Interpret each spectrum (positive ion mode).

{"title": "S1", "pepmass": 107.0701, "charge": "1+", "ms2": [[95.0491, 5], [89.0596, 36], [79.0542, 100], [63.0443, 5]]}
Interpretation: The ion is C4H11O3+. Much of the strong signal is not assigned to this ion. Elutes at 14.4 min.

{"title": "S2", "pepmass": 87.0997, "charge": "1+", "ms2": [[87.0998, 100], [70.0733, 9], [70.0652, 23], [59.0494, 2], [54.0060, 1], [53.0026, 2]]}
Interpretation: C5H12N+; most likely C5H11N as [M+H]+. No structure assigned. What was isolated is the M+1 isotope of that ion. Elutes at 14.4 min.

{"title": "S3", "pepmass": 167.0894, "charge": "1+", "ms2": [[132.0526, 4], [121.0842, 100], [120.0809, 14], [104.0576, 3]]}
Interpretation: The ion is C9H12NO2+. What was isolated is the M+1 isotope of that ion. Elutes at 14.4 min.

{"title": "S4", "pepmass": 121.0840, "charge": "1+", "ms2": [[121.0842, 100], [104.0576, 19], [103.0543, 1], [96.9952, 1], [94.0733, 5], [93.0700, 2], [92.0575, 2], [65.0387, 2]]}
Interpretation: The ion is C8H10N+. What was isolated is the M+1 isotope of that ion. Elutes at 14.4 min.

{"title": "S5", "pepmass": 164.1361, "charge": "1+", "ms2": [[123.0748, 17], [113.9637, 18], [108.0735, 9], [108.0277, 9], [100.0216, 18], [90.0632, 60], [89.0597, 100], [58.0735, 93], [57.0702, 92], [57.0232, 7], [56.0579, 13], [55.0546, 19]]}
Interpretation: Not annotated. Elutes at 14.4 min.

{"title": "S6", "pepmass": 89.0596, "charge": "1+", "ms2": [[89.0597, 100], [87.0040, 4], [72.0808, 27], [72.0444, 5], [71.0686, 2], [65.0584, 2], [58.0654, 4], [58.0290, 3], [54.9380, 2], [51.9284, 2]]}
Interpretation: Best ion formula, uncertain: C4H9O2+. Another ion of the same compound would help confirm this. Elutes at 14.5 min.

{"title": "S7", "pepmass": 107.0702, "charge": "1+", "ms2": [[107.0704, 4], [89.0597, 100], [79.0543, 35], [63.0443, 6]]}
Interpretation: [M+H]+ of C4H10O3; a weak lead is Diethylene glycol, OCCOCCO or something close to it. Elutes at 14.5 min.
Structure candidates for C4H10O3 [M+H]+, most likely first: 47% Diethylene glycol, OCCOCCO | 53% not listed
Peak assignments: 63.0443 C2H7O2+ | 89.0597 C4H9O2+ | 107.0704 C4H11O3+ precursor

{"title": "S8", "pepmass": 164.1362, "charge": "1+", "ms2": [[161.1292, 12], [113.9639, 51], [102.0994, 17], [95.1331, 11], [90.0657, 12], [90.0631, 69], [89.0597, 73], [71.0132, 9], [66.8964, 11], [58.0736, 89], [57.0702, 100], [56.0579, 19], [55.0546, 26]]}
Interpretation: Unassigned. Elutes at 14.6 min.

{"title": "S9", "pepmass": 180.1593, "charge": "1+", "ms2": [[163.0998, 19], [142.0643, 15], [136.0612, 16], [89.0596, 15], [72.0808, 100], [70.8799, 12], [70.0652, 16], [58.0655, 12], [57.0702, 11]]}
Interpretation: Best ion formula, uncertain: C8H22NO3+. Elutes at 14.6 min.
Peak assignments: 57.0702 C4H9+ | 58.0655 C3H8N+ | 70.0652 C4H8N+ | 72.0808 C4H10N+ | 89.0596 C4H9O2+

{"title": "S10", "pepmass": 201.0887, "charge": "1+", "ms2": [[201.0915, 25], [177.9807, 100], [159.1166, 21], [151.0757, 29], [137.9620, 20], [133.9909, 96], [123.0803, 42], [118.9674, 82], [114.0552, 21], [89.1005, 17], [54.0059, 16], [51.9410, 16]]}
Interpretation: By mass alone: 114.0552 C5H8NO2+. Elutes at 14.6 min.

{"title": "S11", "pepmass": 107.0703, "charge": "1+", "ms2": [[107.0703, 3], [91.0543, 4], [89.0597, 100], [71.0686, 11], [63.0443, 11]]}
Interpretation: [M+H]+ of C4H10O3; a weak lead is Diethylene glycol, OCCOCCO or something close to it. Likely class: Organooxygen compounds. Elutes at 14.6 min.
Structure candidates for C4H10O3 [M+H]+, most likely first: 47% Diethylene glycol, OCCOCCO | 53% not listed
Peak assignments: 63.0443 C2H7O2+ | 89.0597 C4H9O2+ | 107.0703 C4H11O3+ precursor

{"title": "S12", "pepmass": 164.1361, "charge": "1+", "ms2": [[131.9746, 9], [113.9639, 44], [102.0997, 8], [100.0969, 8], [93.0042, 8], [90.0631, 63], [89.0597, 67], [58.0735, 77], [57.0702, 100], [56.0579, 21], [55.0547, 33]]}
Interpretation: Unknown. Elutes at 14.7 min.

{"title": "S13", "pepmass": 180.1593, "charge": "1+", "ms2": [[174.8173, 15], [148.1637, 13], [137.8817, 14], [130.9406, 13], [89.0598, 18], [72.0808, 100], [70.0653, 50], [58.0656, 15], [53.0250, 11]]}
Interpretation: No annotation. Elutes at 14.7 min.

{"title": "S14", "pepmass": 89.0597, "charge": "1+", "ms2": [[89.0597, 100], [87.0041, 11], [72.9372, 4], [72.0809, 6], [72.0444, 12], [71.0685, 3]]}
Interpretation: Best ion formula, uncertain: C4H9O2+. Another ion of the same compound would help confirm this. Elutes at 14.7 min.

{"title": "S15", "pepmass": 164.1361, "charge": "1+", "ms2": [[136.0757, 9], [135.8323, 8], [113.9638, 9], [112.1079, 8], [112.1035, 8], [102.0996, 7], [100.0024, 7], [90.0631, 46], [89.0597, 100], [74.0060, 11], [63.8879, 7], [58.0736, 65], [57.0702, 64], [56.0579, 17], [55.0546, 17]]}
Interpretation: No confident match or formula. Elutes at 14.8 min.

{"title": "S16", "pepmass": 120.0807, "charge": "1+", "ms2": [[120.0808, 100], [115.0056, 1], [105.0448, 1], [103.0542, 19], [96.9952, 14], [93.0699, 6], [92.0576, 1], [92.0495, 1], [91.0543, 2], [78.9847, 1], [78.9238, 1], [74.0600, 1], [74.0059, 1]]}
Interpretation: The ion is C8H10N+. This scan alone may not settle the call. Elutes at 14.8 min.
Peak assignments: 91.0543 C7H7+ | 92.0495 C6H6N+ | 93.0699 C7H9+ | 103.0542 C8H7+ | 120.0808 C8H10N+ precursor

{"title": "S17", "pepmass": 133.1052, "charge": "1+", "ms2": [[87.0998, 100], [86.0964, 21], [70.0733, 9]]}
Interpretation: The ion is C6H14NO2+. What was isolated is the M+1 isotope of that ion. Elutes at 14.9 min.

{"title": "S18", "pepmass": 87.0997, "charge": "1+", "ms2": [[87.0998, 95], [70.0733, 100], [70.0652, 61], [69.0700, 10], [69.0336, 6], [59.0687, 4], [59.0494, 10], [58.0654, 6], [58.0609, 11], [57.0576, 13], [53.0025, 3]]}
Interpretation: Best ion formula, uncertain: C5H12N+. What was isolated is the M+1 isotope of that ion. Elutes at 14.9 min.

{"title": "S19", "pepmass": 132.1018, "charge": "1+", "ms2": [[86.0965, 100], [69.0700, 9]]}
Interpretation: C6H14NO2+; most likely C6H13NO2 as [M+H]+. No structure assigned. Elutes at 14.9 min.
Structure candidates for C6H13NO2 [M+H]+, most likely first: 34% Leucine, CC(C)CC(N)C(=O)O | 7% Isoleucine, CCC(C)C(N)C(=O)O | 3% Norleucine, CCCCC(N)C(=O)O | 56% not listed
Peak assignments: 69.0700 C5H9+ | 86.0965 C5H12N+

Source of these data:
Source: Mus musculus
Instrument: Thermo Exactive Plus Orbitrap
Genotype: wild type
Method: HILIC, positive mode
Time: 9 h
Material: bone marrow-derived macrophages
Treatment: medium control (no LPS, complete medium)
Sample: chromatography: HILIC; XBridge BEH Amide (150 x 2.1mm, 2.5um)
Title: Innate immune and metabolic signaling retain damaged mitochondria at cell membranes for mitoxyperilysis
